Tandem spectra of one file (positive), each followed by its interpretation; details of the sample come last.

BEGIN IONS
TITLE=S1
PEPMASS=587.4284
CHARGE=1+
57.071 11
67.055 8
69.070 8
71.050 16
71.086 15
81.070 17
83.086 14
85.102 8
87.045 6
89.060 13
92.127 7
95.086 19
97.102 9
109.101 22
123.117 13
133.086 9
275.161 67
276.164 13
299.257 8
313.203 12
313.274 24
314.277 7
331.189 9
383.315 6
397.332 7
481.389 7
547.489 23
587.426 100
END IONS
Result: Small ions: 133.086 C6H13O3+, 123.117 C9H15+, 109.101 C8H13+, 97.102 C7H13+, 95.086 C7H11+, 89.060 C4H9O2+, 85.102 C6H13+, 83.086 C6H11+, 81.070 C6H9+, 71.086 C5H11+, 69.070 C5H9+. RT = 22.6 min

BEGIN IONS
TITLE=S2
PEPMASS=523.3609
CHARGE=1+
57.071 37 C4H9+
67.055 25 C5H7+
69.071 19 C5H9+
71.086 32 C5H11+
81.070 35 C6H9+
83.086 26 C6H11+
85.102 28 C6H13+
89.060 11
95.086 36 C7H11+
97.102 24 C7H13+
109.102 77 C8H13+
111.117 23 C8H15+
123.117 17 C9H15+
137.133 8 C10H17+
155.107 16 C9H15O2+
173.117 36 C9H17O3+
211.094 96 C9H16NaO4+
223.130 11 C11H20NaO3+
229.144 23 C12H21O4+
299.258 63 C18H35O3+
311.295 15 C20H39O2+
313.274 38 C19H37O3+
314.280 10
453.357 83 C27H49O5+ (loss of CH3NaO2)
454.360 24
455.363 12
521.379 10
523.360 100 precursor
END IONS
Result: Ion formula probably C28H52NaO7+. The call may need more than this one scan. RT = 22.5 min

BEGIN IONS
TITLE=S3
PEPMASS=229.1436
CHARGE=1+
55.055 9 C4H7+
57.034 10 C3H5O+
57.071 7 C4H9+
59.944 4
67.055 52 C5H7+
69.070 10 C5H9+
79.055 8 C6H7+
79.074 5
81.071 20 C6H9+
83.086 18 C6H11+
84.089 6
85.066 5 C5H9O+
90.054 5
95.086 48 C7H11+
96.081 9
97.102 11 C7H13+
109.101 100 C8H13+
110.105 13
114.091 11
119.086 11 C9H11+
123.117 6 C9H15+
133.101 9 C10H13+ (loss of C2H8O4)
155.107 7 C9H15O2+ (loss of C3H6O2)
173.117 23 C9H17O3+ (loss of C3H4O)
175.148 17
209.166 6
227.175 42
229.141 42 precursor
END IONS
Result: Ion formula probably C12H21O4+. RT = 22.5 min

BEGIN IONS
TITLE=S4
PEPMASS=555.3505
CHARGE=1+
57.071 21 C4H9+
69.071 13 C5H9+
71.086 23 C5H11+
81.071 16 C6H9+
83.086 14 C6H11+
87.045 15 C4H7O2+
89.060 100
91.058 34
95.086 24 C7H11+
109.101 18 C8H13+
133.086 62
138.029 15
177.112 14
193.084 16 C7H9N6O+
199.133 40 C11H19O3+
211.058 14 C6H7N6O3+
211.094 41 C7H11N6O2+
223.064 22 C14H9NO2+•
285.010 23
299.061 20
299.258 37
300.063 14 C14H10N3O5+
311.293 40 C16H35N6+
312.299 16
321.240 14 C16H29N6O+
355.070 27
356.071 16
393.263 22 C21H35N3O4+•
END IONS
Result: Ion formula probably C26H47N6O7+. The call may need more than this one scan. RT = 22.6 min

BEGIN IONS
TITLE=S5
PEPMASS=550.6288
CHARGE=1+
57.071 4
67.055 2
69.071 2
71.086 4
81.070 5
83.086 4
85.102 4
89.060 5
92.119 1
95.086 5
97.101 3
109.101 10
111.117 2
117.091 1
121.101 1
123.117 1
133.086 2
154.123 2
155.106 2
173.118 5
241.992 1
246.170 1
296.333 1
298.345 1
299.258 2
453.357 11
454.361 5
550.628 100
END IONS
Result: Ion formula probably C38H80N+. RT = 22.6 min

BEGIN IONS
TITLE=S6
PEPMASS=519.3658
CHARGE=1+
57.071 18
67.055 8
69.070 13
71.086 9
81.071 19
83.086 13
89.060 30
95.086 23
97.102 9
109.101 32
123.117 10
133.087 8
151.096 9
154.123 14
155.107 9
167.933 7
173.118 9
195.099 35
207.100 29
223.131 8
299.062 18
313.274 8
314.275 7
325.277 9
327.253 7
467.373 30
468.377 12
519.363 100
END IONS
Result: Small ions: 173.118 C9H17O3+, 155.107 C9H15O2+, 154.123 C9H16NO+, 133.087 C6H13O3+, 123.117 C9H15+, 109.101 C8H13+, 97.102 C7H13+, 95.086 C7H11+, 89.060 C4H9O2+, 83.086 C6H11+, 81.071 C6H9+, 71.086 C5H11+, 69.070 C5H9+. RT = 22.6 min

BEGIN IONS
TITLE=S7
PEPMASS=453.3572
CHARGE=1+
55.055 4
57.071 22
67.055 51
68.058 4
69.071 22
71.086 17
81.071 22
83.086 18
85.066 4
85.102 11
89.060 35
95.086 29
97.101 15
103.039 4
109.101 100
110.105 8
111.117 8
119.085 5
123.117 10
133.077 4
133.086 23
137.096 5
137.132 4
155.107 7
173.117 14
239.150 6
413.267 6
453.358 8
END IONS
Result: Small ions: 155.107 C9H15O2+, 133.086 C6H13O3+, 123.117 C9H15+, 119.085 C9H11+, 111.117 C8H15+, 109.101 C8H13+, 97.101 C7H13+, 95.086 C7H11+, 89.060 C4H9O2+, 85.102 C6H13+, 83.086 C6H11+, 81.071 C6H9+. RT = 22.5 min

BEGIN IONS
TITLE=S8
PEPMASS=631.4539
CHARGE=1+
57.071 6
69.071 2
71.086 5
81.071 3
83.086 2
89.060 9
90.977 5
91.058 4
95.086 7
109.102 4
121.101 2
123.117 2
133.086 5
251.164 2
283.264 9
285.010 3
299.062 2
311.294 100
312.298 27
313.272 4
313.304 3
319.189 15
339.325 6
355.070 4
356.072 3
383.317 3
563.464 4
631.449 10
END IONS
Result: Small ions: 133.086 C6H13O3+, 95.086 C7H11+, 89.060 C4H9O2+. RT = 22.5 min

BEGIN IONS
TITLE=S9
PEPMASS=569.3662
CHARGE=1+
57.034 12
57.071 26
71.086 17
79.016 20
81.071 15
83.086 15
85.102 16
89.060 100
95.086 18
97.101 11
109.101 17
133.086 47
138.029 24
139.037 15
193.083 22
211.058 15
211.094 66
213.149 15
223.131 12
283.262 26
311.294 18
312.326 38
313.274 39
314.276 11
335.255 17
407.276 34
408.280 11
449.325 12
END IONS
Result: Small ions: 133.086 C6H13O3+, 109.101 C8H13+, 97.101 C7H13+, 95.086 C7H11+, 89.060 C4H9O2+, 85.102 C6H13+, 83.086 C6H11+. RT = 22.5 min

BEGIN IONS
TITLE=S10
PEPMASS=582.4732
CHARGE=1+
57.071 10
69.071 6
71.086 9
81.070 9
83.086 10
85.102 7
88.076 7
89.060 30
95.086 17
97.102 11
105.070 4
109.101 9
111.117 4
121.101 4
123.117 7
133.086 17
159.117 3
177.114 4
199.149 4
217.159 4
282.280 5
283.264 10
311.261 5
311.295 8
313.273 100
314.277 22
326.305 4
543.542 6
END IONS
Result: Ion formula probably C34H64NO6+. RT = 22.6 min

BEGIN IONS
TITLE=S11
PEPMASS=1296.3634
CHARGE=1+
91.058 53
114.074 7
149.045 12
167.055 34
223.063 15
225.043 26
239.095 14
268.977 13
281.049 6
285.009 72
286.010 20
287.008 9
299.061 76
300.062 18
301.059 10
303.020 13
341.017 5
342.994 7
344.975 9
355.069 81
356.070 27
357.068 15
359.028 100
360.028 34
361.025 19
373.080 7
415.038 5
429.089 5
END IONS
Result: Reads as siloxane background ion. RT = 22.5 min

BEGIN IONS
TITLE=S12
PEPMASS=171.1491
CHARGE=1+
55.055 4 C4H7+
59.061 35 C2H7N2+
60.045 12 C2H6NO+
72.045 28 C3H6NO+ (loss of C6H13N)
83.086 8 C6H11+ (loss of C3H8N2O)
87.056 27 C3H7N2O+ (loss of C6H12)
89.071 73 C3H9N2O+ (loss of C6H10)
92.050 5 C6H6N+ (loss of C3H13NO)
92.120 7
93.058 6
100.087 17
101.071 12 C4H9N2O+ (loss of C5H10)
109.102 5 C8H13+ (loss of CH6N2O)
110.072 4
121.112 3
128.082 15
130.065 4
130.159 8
142.125 4
171.149 100 precursor
END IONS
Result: Ion C9H19N2O+, likely [M+H]+ of C9H18N2O; structure open. RT = 22.6 min

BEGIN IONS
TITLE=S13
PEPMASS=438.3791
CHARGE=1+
65.058 4
69.071 6 C5H9+
71.086 11 C5H11+
87.045 5 C4H7O2+
89.060 100
90.916 5
95.086 10 C7H11+
109.102 13 C8H13+
133.086 71
134.089 5
151.097 7 C6H15O4+
177.112 6
239.150 20 C10H23O6+
394.967 5
END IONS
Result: Ion C23H52NO6+, likely [M+NH4]+ of C23H48O6; structure open. Class: Organooxygen compounds. RT = 22.4 min.
Chance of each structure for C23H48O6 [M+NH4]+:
  2-[2-[2-[2-(2-tridecoxyethoxy)ethoxy]ethoxy]ethoxy]ethanol, CCCCCCCCCCCCCOCCOCCOCCOCCOCCO: 13%
  CCCCCCCCCCCC(C)OCCOCCOCCOCCOCCO (in silico): 8%
  CCCCCCCC(CCCCC)OCCOCCOCCOCCOCCO: 3%
  not listed: 76%

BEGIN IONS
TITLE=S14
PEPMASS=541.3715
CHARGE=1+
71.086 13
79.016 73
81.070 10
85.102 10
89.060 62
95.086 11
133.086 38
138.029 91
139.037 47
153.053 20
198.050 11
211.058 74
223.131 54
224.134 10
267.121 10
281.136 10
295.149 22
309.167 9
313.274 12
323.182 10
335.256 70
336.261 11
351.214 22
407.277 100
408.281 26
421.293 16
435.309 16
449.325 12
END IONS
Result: Tentative formulas, best first: C28H54NaO8+ 0.28. Small ions: 133.086 C6H13O3+, 95.086 C7H11+, 89.060 C4H9O2+, 85.102 C6H13+, 81.070 C6H9+. RT = 22.5 min

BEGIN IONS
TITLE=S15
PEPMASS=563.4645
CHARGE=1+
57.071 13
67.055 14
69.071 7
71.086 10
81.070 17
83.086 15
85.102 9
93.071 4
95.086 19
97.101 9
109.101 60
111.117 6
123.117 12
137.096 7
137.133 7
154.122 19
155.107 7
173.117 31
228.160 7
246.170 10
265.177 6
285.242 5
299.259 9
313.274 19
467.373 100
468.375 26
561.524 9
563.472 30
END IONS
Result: Tentative formulas, best first: C30H63N2O7+ 0.12. Small ions: 173.117 C9H17O3+, 155.107 C9H15O2+, 137.133 C10H17+, 137.096 C9H13O+, 123.117 C9H15+, 111.117 C8H15+, 109.101 C8H13+, 97.101 C7H13+, 95.086 C7H11+, 85.102 C6H13+, 83.086 C6H11+, 81.070 C6H9+, 71.086 C5H11+. RT = 22.5 min

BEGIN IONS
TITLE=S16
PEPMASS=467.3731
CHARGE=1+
55.055 4 C4H7+
57.071 22 C4H9+
59.050 4
67.055 46 C5H7+
69.071 11 C5H9+
71.050 2
71.086 18 C5H11+
81.070 21 C6H9+
83.086 21 C6H11+
85.102 13 C6H13+
89.060 24
93.070 2
95.086 28 C7H11+
97.102 11 C7H13+
109.101 100 C8H13+
110.105 10
111.080 3
111.117 4
119.086 7 C9H11+
123.117 8 C9H15+
133.086 18
137.096 5 C9H13O+
151.147 2
155.107 8 C9H15O2+
173.117 15 C9H17O3+
174.121 3
177.113 3
467.373 8 precursor
END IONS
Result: Ion formula probably C28H51O5+. RT = 22.5 min

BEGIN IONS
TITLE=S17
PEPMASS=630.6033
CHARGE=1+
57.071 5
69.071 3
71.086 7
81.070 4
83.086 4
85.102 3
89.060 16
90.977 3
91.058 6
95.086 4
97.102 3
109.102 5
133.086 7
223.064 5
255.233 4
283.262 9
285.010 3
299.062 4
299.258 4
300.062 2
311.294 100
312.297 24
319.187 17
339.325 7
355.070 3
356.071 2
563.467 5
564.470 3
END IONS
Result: Small ions: 133.086 C6H13O3+, 89.060 C4H9O2+. RT = 22.5 min

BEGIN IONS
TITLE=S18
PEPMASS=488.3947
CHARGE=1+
57.034 6 C3H5O+
57.071 34 C4H9+
67.055 17 C5H7+
69.071 8 C5H9+
71.086 7 C5H11+
81.070 10 C6H9+
83.086 10 C6H11+
85.102 6 C6H13+
95.086 16 C7H11+
97.102 5 C7H13+
109.101 62 C8H13+
110.105 5
111.117 6 C8H15+
119.086 5 C9H11+
123.117 7 C9H15+
127.112 37 C8H15O+
155.107 13 C9H15O2+
173.117 30 C9H17O3+
229.143 55 C12H21O4+
230.147 10
243.233 6 C15H31O2+
247.086 13
299.258 100 C18H35O3+
300.261 22
327.253 34 C19H35O4+
328.257 8
453.358 22 C27H49O5+ (loss of H2O + NH3)
454.364 8
END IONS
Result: Ion formula probably C27H54NO6+. RT = 22.6 min

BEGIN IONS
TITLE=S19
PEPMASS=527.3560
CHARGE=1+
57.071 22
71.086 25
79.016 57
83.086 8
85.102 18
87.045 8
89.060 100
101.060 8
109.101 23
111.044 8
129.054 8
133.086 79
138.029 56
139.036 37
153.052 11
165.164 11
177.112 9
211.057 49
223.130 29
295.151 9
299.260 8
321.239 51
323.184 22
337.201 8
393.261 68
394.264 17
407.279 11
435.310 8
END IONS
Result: Small ions: 165.164 C12H21+, 129.054 C6H9O3+, 111.044 C6H7O2+, 109.101 C8H13+, 89.060 C4H9O2+, 87.045 C4H7O2+, 85.102 C6H13+, 83.086 C6H11+, 71.086 C5H11+. RT = 22.4 min

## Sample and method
Sample origin: Streptomyces nojiriensis
MS platform: Q Exactive HF
Study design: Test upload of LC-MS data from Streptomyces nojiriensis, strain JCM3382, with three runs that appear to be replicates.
Strain: JCM3382
Title: Test upload 20210730 test Data set
